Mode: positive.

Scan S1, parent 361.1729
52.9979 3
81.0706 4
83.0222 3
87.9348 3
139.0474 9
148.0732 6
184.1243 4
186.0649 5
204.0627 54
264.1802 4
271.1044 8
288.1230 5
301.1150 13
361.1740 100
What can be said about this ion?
Tentative composition C17H26N2NaO5+. This scan alone may not settle the call. RT = 200 s

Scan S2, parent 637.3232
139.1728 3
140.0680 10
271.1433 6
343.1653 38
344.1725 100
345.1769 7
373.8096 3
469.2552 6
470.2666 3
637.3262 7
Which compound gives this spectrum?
Tentative composition C34H45N4O8+. This ion alone may not settle the call. RT = 214 s

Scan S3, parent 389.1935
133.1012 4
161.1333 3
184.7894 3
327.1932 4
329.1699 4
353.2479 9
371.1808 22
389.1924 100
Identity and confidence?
Tentative composition C20H30NaO6+. RT = 209 s

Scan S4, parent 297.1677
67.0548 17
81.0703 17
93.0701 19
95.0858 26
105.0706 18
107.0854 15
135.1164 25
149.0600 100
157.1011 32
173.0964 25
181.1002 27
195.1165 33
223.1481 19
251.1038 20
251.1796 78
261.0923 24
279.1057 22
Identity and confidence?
Neutral losses: C6H10O5 to 135.1164. Fragments with one fitting formula: 157.1011 C12H13+, 105.0706 C8H9+, 95.0858 C7H11+, 93.0701 C7H9+, 81.0703 C6H9+. Formula: undetermined. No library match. RT = 206 s

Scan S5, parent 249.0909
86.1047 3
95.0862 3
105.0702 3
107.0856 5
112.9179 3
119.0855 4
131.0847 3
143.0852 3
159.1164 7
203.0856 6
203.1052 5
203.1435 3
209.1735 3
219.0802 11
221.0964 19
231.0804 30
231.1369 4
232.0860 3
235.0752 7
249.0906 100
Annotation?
Neutral losses: H2O to 231.0804, CO to 221.0964, CH2O to 219.0802, CH2O2 to 203.0856. Ion C17H13O2+, likely [M+H]+ of C17H12O2; structure open. RT = 199 s

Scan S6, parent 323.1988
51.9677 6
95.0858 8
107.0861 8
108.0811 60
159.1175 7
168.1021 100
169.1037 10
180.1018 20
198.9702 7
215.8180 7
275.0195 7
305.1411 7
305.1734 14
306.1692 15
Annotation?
Fragments with one fitting formula: 159.1175 C12H15+, 108.0811 C7H10N+, 107.0861 C8H11+, 95.0858 C7H11+. Formula: undetermined. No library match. RT = 204 s

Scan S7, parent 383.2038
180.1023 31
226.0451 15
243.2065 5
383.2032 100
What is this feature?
Tentative composition C18H32NaO7+. This scan alone may not settle the call. RT = 201 s

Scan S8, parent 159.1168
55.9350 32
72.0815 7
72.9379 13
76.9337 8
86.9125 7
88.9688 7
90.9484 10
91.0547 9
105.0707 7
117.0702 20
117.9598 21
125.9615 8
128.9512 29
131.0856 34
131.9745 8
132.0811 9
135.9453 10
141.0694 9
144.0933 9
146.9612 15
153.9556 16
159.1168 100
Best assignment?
Neutral losses: C2H4 to 131.0856, C3H6 to 117.0702, C5H8 to 91.0547. Ion formula C12H15+; adduct and structure open. This scan alone may not settle the call. RT = 207 s

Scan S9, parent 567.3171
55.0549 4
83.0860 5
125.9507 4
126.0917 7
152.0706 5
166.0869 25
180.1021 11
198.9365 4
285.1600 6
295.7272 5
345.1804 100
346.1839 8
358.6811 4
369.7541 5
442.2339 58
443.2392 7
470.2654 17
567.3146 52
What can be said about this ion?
Fragments with one fitting formula: 166.0869 C9H12NO2+, 126.0917 C7H12NO+, 83.0860 C6H11+. Formula candidates: C31H43N4O6+, score 0.11. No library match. RT = 213 s

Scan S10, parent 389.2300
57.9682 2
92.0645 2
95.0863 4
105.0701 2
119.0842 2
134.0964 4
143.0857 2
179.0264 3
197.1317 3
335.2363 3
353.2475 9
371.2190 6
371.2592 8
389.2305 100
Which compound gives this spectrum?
Ion C21H34NaO5+, likely [M+Na]+ of C21H34O5; structure open. RT = 200 s

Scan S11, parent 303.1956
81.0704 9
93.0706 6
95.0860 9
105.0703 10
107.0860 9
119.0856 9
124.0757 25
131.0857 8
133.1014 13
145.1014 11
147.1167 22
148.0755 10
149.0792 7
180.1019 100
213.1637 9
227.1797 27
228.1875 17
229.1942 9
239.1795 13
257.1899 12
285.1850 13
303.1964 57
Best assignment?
Neutral losses: H2O to 285.1850, CH2O2 to 257.1899, CH2O2 + H2O to 239.1795. Tentative composition C19H27O3+. RT = 210 s

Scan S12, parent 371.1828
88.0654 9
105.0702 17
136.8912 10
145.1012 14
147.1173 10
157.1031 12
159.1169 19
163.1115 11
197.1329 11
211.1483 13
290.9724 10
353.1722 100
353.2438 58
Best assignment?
Neutral losses: H2O to 353.1722. Tentative composition C20H28NaO5+. RT = 209 s

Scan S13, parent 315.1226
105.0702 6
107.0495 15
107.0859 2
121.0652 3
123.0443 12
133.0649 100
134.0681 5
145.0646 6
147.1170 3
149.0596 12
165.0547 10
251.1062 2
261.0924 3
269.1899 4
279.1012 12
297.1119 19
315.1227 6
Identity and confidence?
Neutral losses: H2O to 297.1119, 2 H2O to 279.1012. Tentatively 6-Hydroxyenterolactone, O=C1OCC(Cc2cccc(O)c2)C1Cc1cc(O)ccc1O or a related isomer (C18H18O5, [M+H]+). Class: Furanoid lignans. RT = 213 s.
Chance of each structure for C18H18O5 [M+H]+: 0.26 5-Hydroxyenterolactone, O=C1OCC(Cc2cccc(O)c2)C1Cc1cc(O)cc(O)c1; 0.10 4'-Hydroxyenterolactone, O=C1OCC(Cc2ccc(O)c(O)c2)C1Cc1cccc(O)c1; 0.08 4-Hydroxyenterolactone, O=C1OCC(Cc2cccc(O)c2)C1Cc1ccc(O)c(O)c1; 0.04 6'-Hydroxyenterolactone, O=C1OCC(Cc2cc(O)ccc2O)C1Cc1cccc(O)c1; 0.04 6-Hydroxyenterolactone, O=C1OCC(Cc2cccc(O)c2)C1Cc1cc(O)ccc1O; 0.48 none of these

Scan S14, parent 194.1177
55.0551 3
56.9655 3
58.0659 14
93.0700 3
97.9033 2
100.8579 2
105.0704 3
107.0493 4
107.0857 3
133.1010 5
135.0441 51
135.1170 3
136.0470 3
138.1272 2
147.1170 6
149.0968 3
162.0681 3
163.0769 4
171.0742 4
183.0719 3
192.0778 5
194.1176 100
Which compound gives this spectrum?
Neutral losses: C3H9N to 135.0441. Ion formula C11H16NO2+; adduct and structure open. This scan alone may not settle the call. RT = 196 s.
Chance of each structure for C11H16NO2 [M]+: 0.17 (4-carboxyphenyl)methyl-trimethylazanium, C[N+](C)(C)Cc1ccc(C(=O)O)cc1; 0.83 none of these

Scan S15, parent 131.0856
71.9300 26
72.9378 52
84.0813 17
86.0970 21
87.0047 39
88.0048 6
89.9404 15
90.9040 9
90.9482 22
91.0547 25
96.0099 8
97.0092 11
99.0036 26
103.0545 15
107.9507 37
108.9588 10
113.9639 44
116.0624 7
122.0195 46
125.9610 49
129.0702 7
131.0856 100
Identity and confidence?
Neutral losses: C2H4 to 103.0545. Fragments with one fitting formula: 129.0702 C10H9+, 103.0545 C8H7+, 91.0547 C7H7+. Formula: undetermined. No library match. RT = 212 s

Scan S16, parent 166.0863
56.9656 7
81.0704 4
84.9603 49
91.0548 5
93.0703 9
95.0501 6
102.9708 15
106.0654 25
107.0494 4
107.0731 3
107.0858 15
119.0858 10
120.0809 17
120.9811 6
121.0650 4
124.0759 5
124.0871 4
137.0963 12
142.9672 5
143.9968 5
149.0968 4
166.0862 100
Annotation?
Neutral losses: CH2O2 to 120.0809, C2H4O2 to 106.0654, C2H5NO2 to 91.0548. Ion C9H12NO2+, likely [M+H]+ of C9H11NO2; structure open. RT = 210 s

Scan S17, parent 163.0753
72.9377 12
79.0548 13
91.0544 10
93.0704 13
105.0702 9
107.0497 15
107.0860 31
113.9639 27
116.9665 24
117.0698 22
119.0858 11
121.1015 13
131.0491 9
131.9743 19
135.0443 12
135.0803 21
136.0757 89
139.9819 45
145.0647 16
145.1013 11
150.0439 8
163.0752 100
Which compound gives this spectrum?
Neutral losses: H2O to 145.0647, CO to 135.0803, C2H4 to 135.0443, CH2O2 to 117.0698. Ion formula C10H11O2+; adduct and structure open. RT = 198 s

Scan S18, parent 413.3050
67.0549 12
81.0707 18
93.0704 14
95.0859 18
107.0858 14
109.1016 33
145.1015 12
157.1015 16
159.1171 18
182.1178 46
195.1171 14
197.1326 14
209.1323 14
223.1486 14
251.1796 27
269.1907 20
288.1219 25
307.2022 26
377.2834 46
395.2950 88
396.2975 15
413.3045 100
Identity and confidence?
Neutral losses: H2O to 395.2950. Ion C27H41O3+, likely [M+H-2H2O]+ of C27H44O5; structure open. Class: Steroids and steroid derivatives. RT = 203 s

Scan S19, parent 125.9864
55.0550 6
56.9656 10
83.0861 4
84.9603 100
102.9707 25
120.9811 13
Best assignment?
Reads as calcium adduct ion (CaC3H4NO2+). RT = 209 s

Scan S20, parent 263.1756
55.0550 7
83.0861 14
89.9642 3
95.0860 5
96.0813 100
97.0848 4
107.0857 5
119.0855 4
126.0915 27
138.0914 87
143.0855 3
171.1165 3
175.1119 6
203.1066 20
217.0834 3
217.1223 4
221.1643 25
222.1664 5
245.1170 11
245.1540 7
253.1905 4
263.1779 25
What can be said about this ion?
Tentative composition C15H23N2O2+. RT = 209 s

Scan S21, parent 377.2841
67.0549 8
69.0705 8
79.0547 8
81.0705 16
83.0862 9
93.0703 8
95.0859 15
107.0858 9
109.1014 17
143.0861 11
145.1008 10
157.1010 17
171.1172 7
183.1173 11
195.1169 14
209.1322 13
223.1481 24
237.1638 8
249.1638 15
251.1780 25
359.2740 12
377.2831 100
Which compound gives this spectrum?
Neutral losses: H2O to 359.2740. Ion C27H37O+, likely [M+H-2H2O]+ of C27H40O3; structure open. Class: Steroids and steroid derivatives. RT = 205 s.
Chance of each structure for C27H40O3 [M+H-2H2O]+: 0.37 Calcipotriol, C=C1C(=CC=C2CCCC3(C)C2CCC3C(C)C=CC(O)C2CC2)CC(O)CC1O; 0.16 CC(C=CC(O)C1CC1)C1CCC2C3=CC=C4CC(O)CC(O)C4(C)C3CCC21C; 0.47 none of these

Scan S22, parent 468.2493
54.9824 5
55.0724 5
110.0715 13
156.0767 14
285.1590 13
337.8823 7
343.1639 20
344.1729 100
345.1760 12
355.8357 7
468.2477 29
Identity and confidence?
Tentative composition C26H34N3O5+. Possibly formed in the source. RT = 213 s

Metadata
Species: Rattus norvegicus
MS platform: Q Exactive
Run details: method: C18 reverse phase, positive mode, Q Exactive; extract: methanol-water methanol-water (1:1); time: time point 2; latitude and longitude as deposited: 42.06 N, 87.67 W; strain: Sprague Dawley; material: feces; treatment: control diet
Data set: ONR Primary - Stool and Plasma
MassIVE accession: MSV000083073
